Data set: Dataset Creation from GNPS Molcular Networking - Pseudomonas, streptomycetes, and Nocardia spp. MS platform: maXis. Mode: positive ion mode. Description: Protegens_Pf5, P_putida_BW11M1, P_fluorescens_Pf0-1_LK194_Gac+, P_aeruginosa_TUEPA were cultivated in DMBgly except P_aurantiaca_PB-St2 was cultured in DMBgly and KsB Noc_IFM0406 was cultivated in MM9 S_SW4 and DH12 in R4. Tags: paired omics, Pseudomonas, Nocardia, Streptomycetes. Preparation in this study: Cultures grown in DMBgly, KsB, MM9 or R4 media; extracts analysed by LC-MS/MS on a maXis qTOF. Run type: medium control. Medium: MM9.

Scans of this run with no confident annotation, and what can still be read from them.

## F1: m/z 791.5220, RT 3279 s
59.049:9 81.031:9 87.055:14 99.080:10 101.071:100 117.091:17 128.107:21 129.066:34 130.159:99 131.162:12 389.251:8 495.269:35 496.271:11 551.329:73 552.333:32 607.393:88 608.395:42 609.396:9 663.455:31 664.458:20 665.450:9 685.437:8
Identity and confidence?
Fragments with one fitting formula: 130.159 C8H20N+, 129.066 C5H9N2O2+, 128.107 C7H14NO+, 101.071 C4H9N2O+, 87.055 C3H7N2O+, 59.049 C3H7O+.

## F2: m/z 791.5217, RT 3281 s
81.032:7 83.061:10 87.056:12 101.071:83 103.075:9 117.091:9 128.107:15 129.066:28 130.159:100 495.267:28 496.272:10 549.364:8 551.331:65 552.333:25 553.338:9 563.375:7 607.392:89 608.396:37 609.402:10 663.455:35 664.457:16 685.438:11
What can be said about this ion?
Fragments with one fitting formula: 130.159 C8H20N+, 129.066 C5H9N2O2+, 128.107 C7H14NO+, 117.091 C6H13O2+, 103.075 C5H11O2+, 101.071 C4H9N2O+, 87.056 C3H7N2O+, 83.061 C4H7N2+.

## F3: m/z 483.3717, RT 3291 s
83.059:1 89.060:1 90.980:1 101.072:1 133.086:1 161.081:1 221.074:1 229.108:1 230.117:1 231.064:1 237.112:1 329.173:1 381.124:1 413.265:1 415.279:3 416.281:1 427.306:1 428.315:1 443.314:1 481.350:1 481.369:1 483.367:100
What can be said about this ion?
Neutral losses: C4H8 to 427.306. Fragments with one fitting formula: 161.081 C7H13O4+, 133.086 C6H13O3+, 101.072 C4H9N2O+, 89.060 C4H9O2+.

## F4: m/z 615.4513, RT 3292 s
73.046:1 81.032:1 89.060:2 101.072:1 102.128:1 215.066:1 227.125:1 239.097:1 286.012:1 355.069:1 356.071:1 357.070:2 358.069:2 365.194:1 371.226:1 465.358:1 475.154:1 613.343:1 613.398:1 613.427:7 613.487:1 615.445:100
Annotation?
Fragments with one fitting formula: 102.128 C6H16N+, 101.072 C4H9N2O+.

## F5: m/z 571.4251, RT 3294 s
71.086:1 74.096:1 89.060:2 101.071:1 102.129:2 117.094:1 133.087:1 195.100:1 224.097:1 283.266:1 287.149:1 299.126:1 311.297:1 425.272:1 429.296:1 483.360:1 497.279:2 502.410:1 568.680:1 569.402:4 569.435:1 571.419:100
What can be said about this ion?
Fragments with one fitting formula: 101.071 C4H9N2O+, 89.060 C4H9O2+, 74.096 C4H12N+, 71.086 C5H11+.

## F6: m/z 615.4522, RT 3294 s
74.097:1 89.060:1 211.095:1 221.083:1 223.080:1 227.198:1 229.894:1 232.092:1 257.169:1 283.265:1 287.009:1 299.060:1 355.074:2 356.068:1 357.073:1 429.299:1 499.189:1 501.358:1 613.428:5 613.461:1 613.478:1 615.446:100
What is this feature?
Fragments with one fitting formula: 89.060 C4H9O2+, 74.097 C4H12N+.

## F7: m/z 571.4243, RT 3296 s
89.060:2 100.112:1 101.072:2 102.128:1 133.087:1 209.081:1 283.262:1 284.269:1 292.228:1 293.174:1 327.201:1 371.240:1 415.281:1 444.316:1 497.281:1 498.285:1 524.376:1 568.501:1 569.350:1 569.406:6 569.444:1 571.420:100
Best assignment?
Fragments with one fitting formula: 102.128 C6H16N+, 100.112 C6H14N+, 89.060 C4H9O2+.

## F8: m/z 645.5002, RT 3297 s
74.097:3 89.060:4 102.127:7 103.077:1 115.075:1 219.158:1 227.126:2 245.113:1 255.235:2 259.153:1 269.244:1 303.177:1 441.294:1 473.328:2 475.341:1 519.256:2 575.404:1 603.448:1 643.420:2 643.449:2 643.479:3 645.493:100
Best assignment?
Neutral losses: C3H6 to 603.448. Fragments with one fitting formula: 115.075 C6H11O2+, 102.127 C6H16N+, 89.060 C4H9O2+, 74.097 C4H12N+.

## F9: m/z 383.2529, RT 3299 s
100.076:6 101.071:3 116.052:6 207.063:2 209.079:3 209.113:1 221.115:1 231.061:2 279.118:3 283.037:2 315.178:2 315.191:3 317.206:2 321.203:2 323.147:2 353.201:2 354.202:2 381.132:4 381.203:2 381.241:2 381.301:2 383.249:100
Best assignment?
Fragments with one fitting formula: 101.071 C4H9N2O+, 100.076 C5H10NO+.
